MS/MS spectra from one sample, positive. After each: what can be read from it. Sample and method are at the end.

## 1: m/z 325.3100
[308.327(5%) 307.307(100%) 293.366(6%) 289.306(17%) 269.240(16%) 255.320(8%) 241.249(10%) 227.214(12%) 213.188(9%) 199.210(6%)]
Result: Best ion formula, uncertain: C21H41O2+. This scan alone may not settle the call. Much of the strong signal is not assigned to this ion. Eluted at 1907 s.

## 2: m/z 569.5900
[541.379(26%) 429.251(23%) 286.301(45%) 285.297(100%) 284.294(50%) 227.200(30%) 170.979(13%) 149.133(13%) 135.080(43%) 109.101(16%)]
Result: Possibly a dimer of the ion at 285.297. Small ions: 149.133 C11H17+, 109.101 C8H13+. Eluted at 1909 s.

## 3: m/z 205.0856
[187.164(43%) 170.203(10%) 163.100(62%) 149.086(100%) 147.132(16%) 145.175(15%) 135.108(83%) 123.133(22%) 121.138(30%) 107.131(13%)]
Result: Ion formula C12H13O3+; adduct and structure open. This scan alone may not settle the call. Much of the strong signal is not assigned to this ion. Eluted at 1915 s.

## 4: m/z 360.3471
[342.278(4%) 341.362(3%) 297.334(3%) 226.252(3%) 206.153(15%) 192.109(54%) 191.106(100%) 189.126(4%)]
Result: Best ion formula, uncertain: C21H46NO3+. Eluted at 1919 s.

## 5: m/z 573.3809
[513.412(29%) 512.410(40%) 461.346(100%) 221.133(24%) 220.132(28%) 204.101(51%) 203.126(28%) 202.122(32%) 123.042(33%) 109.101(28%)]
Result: Small ions: 109.101 C8H13+. Eluted at 1939 s.

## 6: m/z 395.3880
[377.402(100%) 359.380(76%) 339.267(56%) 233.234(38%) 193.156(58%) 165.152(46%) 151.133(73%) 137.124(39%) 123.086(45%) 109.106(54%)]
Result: Ion formula C26H51O2+; adduct and structure open. This scan alone may not settle the call. Much of the strong signal is not assigned to this ion. Eluted at 1948 s.

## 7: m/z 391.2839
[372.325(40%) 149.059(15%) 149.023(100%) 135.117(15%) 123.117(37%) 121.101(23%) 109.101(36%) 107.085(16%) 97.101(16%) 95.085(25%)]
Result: Best ion formula, uncertain: C24H39O4+. Confidence 0.81. Eluted at 1950 s.
Annotated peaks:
- 95.085: C7H11+
- 97.101: C7H13+
- 107.085: C8H11+
- 109.101: C8H13+
- 121.101: C9H13+
- 123.117: C9H15+
- 135.117: C10H15+
- 149.023: C8H5O3+
- 149.059: C9H9O2+

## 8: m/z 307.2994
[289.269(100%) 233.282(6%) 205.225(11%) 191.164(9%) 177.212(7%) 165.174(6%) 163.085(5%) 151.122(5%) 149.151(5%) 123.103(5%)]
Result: Ion formula C21H39O+; adduct and structure open. This scan alone may not settle the call. Much of the strong signal is not assigned to this ion. Eluted at 1952 s.

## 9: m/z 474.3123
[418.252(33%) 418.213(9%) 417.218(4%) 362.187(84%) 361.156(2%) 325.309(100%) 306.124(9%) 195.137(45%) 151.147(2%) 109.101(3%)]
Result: Neutral losses: C4H8 to 418.252. Ranked ion formulas (unconfirmed): C28H45NO3P+ (score 0.10, explains 86%). Eluted at 1953 s.

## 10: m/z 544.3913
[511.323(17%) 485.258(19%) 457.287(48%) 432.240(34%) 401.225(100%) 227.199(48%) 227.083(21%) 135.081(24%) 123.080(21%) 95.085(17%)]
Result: Small ions: 135.081 C9H11O+, 95.085 C7H11+. Eluted at 1963 s.

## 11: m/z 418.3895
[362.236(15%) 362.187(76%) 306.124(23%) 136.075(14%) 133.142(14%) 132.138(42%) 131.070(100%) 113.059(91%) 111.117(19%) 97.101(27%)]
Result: Small ions: 132.138 C7H18NO+, 111.117 C8H15+, 97.101 C7H13+. Eluted at 1968 s.

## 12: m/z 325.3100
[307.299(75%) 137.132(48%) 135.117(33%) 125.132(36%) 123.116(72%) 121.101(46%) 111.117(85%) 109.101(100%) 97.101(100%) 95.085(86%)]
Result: Likely formula C21H40O2 ([M+H]+, ion C21H41O2+). Confidence 0.78. Eluted at 1971 s.
Annotated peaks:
- 95.085: C7H11+
- 97.101: C7H13+
- 109.101: C8H13+
- 111.117: C8H15+
- 121.101: C9H13+
- 123.116: C9H15+
- 125.132: C9H17+
- 135.117: C10H15+
- 137.132: C10H17+
- 307.299: C21H39O+ loss of H2O

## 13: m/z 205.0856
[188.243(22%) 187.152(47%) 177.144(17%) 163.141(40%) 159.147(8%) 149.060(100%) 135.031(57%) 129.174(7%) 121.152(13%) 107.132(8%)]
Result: Ion formula C12H13O3+; adduct and structure open. This scan alone may not settle the call. Much of the strong signal is not assigned to this ion. Eluted at 1983 s.

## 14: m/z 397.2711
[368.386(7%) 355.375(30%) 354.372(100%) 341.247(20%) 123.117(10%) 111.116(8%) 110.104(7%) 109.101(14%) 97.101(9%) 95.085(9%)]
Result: Ion formula C21H42KO4+; adduct and structure open. Another ion of the same compound would help confirm this. Eluted at 1985 s.

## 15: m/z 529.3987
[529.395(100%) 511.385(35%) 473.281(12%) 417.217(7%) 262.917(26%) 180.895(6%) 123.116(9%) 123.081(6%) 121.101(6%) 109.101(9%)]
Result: Best ion formula, uncertain: C32H53N2O4+. This scan alone may not settle the call. Confidence 0.74. Eluted at 1992 s.
Annotated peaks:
- 109.101: C8H13+
- 121.101: C9H13+
- 123.081: C8H11O+
- 123.116: C9H15+
- 511.385: C32H51N2O3+ loss of H2O
- 529.395: C32H53N2O4+ precursor

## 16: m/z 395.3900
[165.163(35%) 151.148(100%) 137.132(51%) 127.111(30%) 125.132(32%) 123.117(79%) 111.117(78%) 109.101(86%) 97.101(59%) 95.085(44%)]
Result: Likely formula C26H50O2 ([M+H]+, ion C26H51O2+). Confidence 0.81. Eluted at 2015 s.
Annotated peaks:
- 95.085: C7H11+
- 97.101: C7H13+
- 109.101: C8H13+
- 111.117: C8H15+
- 123.117: C9H15+
- 125.132: C9H17+
- 127.111: C8H15O+
- 137.132: C10H17+
- 151.148: C11H19+
- 165.163: C12H21+

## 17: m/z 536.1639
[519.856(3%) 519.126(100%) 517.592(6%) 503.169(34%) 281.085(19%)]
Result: Likely siloxane background ion. This scan alone may not settle the call. Confidence 0.93. Eluted at 2020 s.

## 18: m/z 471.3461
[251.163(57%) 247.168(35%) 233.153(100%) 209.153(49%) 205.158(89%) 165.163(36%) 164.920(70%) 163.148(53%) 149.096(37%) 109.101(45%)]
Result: Likely formula C30H46O4 ([M+H]+, ion C30H47O4+). Confidence 0.79. Eluted at 2022 s.
Annotated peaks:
- 109.101: C8H13+
- 149.096: C10H13O+
- 163.148: C12H19+
- 165.163: C12H21+
- 205.158: C14H21O+
- 209.153: C13H21O2+
- 233.153: C15H21O2+
- 247.168: C16H23O2+
- 251.163: C15H23O3+

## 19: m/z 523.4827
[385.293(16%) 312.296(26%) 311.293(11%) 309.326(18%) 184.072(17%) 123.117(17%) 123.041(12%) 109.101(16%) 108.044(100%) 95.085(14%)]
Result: Small ions: 123.117 C9H15+, 109.101 C8H13+, 95.085 C7H11+. Ranked ion formulas (unconfirmed): C32H63N2O3+ (score 0.41, explains 55%). Eluted at 2025 s.

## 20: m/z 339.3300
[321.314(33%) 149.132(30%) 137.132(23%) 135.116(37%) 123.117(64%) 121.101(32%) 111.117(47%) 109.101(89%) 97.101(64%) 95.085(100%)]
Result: Small ions: 137.132 C10H17+, 135.116 C10H15+, 123.117 C9H15+, 121.101 C9H13+, 111.117 C8H15+, 109.101 C8H13+, 97.101 C7H13+, 95.085 C7H11+. Eluted at 2033 s.

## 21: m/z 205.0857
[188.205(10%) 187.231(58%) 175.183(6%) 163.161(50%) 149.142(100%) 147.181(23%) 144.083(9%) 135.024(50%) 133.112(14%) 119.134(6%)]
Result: Ion formula C12H13O3+; adduct and structure open. This scan alone may not settle the call. Much of the strong signal is not assigned to this ion. Eluted at 2043 s.

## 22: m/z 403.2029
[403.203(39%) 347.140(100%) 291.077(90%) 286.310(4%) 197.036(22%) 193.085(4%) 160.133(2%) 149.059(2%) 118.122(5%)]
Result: Best ion formula, uncertain: C23H32O4P+. Confidence 0.60. Eluted at 2056 s.
Ranked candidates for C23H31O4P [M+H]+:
- Cc1cc2c(c(C(C)(C)C)c1)OP(=O)(O)Oc1c(cc(C)cc1C(C)(C)C)C2: 16%
- none of these: 84%
Annotated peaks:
- 197.036: C9H10O3P+
- 291.077: C15H16O4P+
- 347.140: C19H24O4P+ loss of C4H8
- 403.203: C23H32O4P+ precursor

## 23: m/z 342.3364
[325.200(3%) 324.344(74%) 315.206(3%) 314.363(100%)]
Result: Ion formula C21H44NO2+; adduct and structure open. This scan alone may not settle the call. Much of the strong signal is not assigned to this ion. Eluted at 2066 s.

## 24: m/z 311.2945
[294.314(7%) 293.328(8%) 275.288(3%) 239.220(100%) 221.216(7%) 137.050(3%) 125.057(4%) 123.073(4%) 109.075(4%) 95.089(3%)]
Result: Best ion formula, uncertain: C20H39O2+. This scan alone may not settle the call. Much of the strong signal is not assigned to this ion. Eluted at 2078 s.

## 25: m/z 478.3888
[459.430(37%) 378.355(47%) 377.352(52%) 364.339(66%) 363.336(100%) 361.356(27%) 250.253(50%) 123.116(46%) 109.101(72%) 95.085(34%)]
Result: Best ion formula, uncertain: C29H52NO4+. This scan alone may not settle the call. Eluted at 2081 s.

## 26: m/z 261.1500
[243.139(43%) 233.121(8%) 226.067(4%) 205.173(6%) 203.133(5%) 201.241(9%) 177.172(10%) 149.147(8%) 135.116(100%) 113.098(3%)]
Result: Ion formula C16H21O3+; adduct and structure open. This scan alone may not settle the call. Confidence 0.97. Eluted at 2090 s.
Annotated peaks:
- 135.116: C10H15+
- 243.139: C16H19O2+ loss of H2O

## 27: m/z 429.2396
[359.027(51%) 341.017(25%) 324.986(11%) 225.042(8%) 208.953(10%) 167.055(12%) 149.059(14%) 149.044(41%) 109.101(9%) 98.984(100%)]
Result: Likely siloxane background ion. Confidence 0.95. Eluted at 2105 s.

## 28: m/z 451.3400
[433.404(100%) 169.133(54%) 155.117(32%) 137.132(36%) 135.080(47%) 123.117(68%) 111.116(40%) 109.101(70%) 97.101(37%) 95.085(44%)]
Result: Small ions: 137.132 C10H17+, 123.117 C9H15+, 111.116 C8H15+, 109.101 C8H13+, 97.101 C7H13+, 95.085 C7H11+. Eluted at 2110 s.

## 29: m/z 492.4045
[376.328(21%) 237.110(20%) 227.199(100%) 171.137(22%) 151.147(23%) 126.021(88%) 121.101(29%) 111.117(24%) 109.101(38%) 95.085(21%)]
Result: Best ion formula, uncertain: C30H54NO4+. This scan alone may not settle the call. Confidence 0.69. Eluted at 2113 s.
Annotated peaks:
- 95.085: C7H11+
- 109.101: C8H13+
- 111.117: C8H15+
- 121.101: C9H13+
- 151.147: C11H19+
- 171.137: C10H19O2+
- 227.199: C14H27O2+
- 237.110: C13H17O4+

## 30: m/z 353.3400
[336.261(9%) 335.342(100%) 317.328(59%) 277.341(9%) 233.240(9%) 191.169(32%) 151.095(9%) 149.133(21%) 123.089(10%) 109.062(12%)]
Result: Ion formula C23H45O2+; adduct and structure open. This scan alone may not settle the call. Much of the strong signal is not assigned to this ion. Eluted at 2116 s.

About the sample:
Species: Homo sapiens
Acquired on: LTQ Orbitrap Velos
Preparation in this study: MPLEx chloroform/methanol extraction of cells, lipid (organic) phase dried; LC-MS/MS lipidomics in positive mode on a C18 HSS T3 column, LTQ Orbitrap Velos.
Run details: time: 48 h; material: primary lung fibroblasts; method: lipidomics LC-MS/MS, HSST3 column, positive mode; treatment: mock infection (control)
Dataset: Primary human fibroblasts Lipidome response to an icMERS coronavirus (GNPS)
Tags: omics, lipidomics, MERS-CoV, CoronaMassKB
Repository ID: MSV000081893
